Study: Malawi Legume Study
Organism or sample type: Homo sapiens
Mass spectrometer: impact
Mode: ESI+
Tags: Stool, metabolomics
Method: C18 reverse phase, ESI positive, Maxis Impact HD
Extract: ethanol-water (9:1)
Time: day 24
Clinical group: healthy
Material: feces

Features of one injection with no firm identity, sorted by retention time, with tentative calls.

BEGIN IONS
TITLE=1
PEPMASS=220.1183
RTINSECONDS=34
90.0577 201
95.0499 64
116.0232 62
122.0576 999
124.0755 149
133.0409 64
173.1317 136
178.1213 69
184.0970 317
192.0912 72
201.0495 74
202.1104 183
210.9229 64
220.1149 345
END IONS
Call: [M+H]+ of C9H17NO5; best candidate, uncertain: pantothenic acid, CC(C)(CO)C(O)C(=O)NCCC(=O)O. This scan alone may not settle the call.
Chance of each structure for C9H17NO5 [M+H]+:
  pantothenic acid, CC(C)(CO)C(O)C(=O)NCCC(=O)O, p=0.51
  not listed, p=0.49

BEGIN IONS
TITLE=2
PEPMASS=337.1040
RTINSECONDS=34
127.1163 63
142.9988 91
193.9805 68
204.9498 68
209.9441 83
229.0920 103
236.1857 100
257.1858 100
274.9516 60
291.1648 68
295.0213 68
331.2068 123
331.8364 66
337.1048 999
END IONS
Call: Ion formula probably C18H18NaO5+. Another ion of the same compound would help confirm this.

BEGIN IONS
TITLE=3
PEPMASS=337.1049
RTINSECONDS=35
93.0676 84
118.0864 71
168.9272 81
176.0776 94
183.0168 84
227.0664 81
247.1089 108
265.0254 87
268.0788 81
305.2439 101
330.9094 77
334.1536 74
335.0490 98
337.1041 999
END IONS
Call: Ion formula probably C18H18NaO5+. Another ion of the same compound would help confirm this.

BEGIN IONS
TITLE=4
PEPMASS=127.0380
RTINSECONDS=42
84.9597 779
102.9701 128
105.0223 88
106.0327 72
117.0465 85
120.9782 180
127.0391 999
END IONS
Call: Likely inorganic or metal-containing ion.

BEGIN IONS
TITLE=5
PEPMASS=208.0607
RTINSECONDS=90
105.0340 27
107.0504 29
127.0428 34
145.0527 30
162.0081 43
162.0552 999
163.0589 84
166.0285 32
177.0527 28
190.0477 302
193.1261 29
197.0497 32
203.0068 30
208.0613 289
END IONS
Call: Likely formula C10H9NO4 ([M+H]+, ion C10H10NO4+). This scan alone may not settle the call.

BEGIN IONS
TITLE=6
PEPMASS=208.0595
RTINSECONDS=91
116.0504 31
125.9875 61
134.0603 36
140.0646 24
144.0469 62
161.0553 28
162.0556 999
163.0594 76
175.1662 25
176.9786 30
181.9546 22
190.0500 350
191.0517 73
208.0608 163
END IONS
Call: Likely formula C10H9NO4 ([M+H]+, ion C10H10NO4+). This scan alone may not settle the call.

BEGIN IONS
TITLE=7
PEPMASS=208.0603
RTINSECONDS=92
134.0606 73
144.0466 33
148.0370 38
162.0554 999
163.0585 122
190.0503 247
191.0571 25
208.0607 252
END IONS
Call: Likely formula C10H9NO4 ([M+H]+, ion C10H10NO4+). This scan alone may not settle the call.
Chance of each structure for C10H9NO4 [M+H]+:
  2-(6-hydroxy-2-oxo-1,3-dihydroindol-3-yl)acetic acid, O=C(O)CC1C(=O)Nc2cc(O)ccc21, p=0.15
  2-(5-hydroxy-2-oxo-1,3-dihydroindol-3-yl)acetic acid, O=C(O)CC1C(=O)Nc2ccc(O)cc21 (in silico), p=0.06
  not listed, p=0.79

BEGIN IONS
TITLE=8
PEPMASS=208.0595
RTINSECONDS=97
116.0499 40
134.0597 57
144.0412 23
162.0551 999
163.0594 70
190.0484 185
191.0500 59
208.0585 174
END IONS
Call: Likely formula C10H9NO4 ([M+H]+, ion C10H10NO4+). This scan alone may not settle the call.

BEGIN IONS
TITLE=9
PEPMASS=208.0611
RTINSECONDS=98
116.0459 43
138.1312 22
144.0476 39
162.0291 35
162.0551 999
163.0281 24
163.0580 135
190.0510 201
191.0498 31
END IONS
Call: Likely formula C10H9NO4 ([M+H]+, ion C10H10NO4+). This scan alone may not settle the call.

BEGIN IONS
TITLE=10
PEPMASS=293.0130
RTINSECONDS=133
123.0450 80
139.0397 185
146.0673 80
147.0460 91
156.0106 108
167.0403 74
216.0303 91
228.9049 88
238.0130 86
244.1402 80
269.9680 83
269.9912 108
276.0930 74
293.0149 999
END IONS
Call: Ion formula probably C9H10N4NaO2S2+. This scan alone may not settle the call.

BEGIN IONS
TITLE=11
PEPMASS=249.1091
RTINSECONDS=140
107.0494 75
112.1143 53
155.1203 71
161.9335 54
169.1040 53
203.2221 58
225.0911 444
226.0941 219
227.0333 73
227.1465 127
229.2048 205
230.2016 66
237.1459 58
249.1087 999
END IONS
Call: Ion formula probably C12H18NaO4+. This scan alone may not settle the call.

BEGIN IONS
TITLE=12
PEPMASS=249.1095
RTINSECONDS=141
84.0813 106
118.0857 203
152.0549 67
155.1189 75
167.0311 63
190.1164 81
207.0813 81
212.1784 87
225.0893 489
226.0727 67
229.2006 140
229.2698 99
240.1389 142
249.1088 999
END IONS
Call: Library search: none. No confident formula. Small ions: 118.0857 C5H12NO2+.

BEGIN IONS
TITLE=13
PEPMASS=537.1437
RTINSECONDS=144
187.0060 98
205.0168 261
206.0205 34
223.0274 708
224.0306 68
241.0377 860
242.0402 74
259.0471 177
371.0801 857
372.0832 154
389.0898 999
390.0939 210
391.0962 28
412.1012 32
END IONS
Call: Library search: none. Candidate ion formulas, none certain: C26H25N4O7S+ (100% of fragment height).

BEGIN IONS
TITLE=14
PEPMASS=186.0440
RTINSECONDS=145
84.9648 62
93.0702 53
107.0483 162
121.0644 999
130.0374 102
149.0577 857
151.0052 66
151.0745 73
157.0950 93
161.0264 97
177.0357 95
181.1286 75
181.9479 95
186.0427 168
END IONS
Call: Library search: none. No confident formula. Small ions: 121.0644 C8H9O+.

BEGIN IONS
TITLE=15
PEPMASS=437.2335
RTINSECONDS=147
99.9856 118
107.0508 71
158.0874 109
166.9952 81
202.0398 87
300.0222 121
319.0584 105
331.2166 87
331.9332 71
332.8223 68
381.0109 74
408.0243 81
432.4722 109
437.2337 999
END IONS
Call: Ion formula probably C18H38NaO10+. Another ion of the same compound would help confirm this.

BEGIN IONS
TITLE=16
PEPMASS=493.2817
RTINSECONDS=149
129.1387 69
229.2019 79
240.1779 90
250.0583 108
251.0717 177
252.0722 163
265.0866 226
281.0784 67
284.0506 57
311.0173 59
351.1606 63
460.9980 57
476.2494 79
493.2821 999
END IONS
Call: Ion formula probably C28H37N4O4+. This scan alone may not settle the call.

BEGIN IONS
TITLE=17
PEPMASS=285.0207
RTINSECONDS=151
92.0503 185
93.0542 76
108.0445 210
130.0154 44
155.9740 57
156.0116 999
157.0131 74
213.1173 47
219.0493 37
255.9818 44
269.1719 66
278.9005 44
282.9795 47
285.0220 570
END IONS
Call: [M+H]+ of C10H9ClN4O2S; best candidate, uncertain: Sulfachloropyridazine, Nc1ccc(S(=O)(=O)Nc2ccc(Cl)nn2)cc1. Likely class: Benzene and substituted derivatives. This scan alone may not settle the call.
Chance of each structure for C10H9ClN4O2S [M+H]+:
  Sulfachloropyridazine, Nc1ccc(S(=O)(=O)Nc2ccc(Cl)nn2)cc1, p=0.54
  Sulfaclozine, Nc1ccc(S(=O)(=O)Nc2cncc(Cl)n2)cc1, p=0.28
  sulfachlorpyrazine, Nc1ccc(S(=O)(=O)Nc2cnc(Cl)cn2)cc1, p=0.03
  not listed, p=0.15

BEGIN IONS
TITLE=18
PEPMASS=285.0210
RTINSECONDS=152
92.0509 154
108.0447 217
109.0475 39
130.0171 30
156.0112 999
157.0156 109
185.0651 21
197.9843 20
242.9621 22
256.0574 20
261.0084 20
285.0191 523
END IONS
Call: [M+H]+ of C10H9ClN4O2S; best candidate, uncertain: Sulfachloropyridazine, Nc1ccc(S(=O)(=O)Nc2ccc(Cl)nn2)cc1. Likely class: Benzene and substituted derivatives. This scan alone may not settle the call.
Chance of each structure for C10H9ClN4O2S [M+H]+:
  Sulfachloropyridazine, Nc1ccc(S(=O)(=O)Nc2ccc(Cl)nn2)cc1, p=0.54
  Sulfaclozine, Nc1ccc(S(=O)(=O)Nc2cncc(Cl)n2)cc1, p=0.33
  sulfachlorpyrazine, Nc1ccc(S(=O)(=O)Nc2cnc(Cl)cn2)cc1, p=0.03
  not listed, p=0.10

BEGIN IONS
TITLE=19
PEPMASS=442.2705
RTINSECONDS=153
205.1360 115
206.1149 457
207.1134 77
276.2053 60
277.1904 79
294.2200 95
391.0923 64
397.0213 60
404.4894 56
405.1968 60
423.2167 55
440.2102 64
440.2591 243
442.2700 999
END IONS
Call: Ion formula probably C25H36N3O4+. This scan alone may not settle the call.

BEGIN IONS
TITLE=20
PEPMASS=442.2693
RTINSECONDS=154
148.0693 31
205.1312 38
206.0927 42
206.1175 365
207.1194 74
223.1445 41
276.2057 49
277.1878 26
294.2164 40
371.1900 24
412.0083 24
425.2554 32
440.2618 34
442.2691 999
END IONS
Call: Ion formula probably C25H36N3O4+.

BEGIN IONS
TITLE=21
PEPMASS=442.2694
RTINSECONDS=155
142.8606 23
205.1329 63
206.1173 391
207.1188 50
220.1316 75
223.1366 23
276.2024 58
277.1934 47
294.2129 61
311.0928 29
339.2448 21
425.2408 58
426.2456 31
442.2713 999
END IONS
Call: Ion formula probably C25H36N3O4+. This scan alone may not settle the call.

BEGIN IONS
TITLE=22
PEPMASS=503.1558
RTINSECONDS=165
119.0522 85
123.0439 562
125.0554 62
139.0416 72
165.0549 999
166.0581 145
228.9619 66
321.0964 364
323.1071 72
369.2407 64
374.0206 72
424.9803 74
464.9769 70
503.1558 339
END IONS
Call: Ion formula probably C25H27O11+. This scan alone may not settle the call.

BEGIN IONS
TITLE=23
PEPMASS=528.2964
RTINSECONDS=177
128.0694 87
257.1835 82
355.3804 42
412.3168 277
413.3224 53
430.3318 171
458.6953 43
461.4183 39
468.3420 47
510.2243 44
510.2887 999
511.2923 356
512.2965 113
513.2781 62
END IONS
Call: Ion formula probably C27H46NO7S+. This scan alone may not settle the call.

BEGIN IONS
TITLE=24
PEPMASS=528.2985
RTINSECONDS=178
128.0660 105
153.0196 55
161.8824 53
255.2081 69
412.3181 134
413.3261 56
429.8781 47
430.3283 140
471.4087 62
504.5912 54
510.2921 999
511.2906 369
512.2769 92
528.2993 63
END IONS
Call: Ion formula probably C27H46NO7S+. This scan alone may not settle the call.

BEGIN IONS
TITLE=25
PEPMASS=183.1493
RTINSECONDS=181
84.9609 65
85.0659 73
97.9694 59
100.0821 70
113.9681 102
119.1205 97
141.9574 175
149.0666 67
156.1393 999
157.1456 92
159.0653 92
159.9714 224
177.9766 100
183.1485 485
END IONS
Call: Composition C10H19N2O+; not identified further. This scan alone may not settle the call.

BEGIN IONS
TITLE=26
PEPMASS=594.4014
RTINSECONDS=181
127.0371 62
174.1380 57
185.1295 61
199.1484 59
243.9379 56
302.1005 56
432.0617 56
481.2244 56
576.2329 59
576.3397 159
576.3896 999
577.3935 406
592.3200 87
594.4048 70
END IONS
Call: Ion formula probably C33H56NO8+. This scan alone may not settle the call.

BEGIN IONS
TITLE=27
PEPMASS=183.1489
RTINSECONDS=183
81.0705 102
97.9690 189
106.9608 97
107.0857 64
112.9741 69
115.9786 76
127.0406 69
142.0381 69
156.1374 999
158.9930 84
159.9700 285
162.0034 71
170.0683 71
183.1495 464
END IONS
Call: Ion formula probably C10H19N2O+.

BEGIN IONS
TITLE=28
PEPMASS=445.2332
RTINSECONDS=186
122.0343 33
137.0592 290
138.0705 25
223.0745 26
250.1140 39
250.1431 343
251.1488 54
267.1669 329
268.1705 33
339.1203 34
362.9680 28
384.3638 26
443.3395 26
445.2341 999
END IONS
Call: Likely formula C24H32N2O6 ([M+H]+, ion C24H33N2O6+).
Chance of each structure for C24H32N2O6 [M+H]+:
  JBIR-94, COc1cc(CCC(=O)NCCCCNC(=O)CCc2ccc(O)c(OC)c2)ccc1O, p=0.39
  not listed, p=0.61

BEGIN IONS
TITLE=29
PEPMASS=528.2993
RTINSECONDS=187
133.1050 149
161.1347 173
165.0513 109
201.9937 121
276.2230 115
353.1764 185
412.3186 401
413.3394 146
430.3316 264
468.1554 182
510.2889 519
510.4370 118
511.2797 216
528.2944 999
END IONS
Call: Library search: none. No confident formula. Mass differences fit H2O to 510.2889.
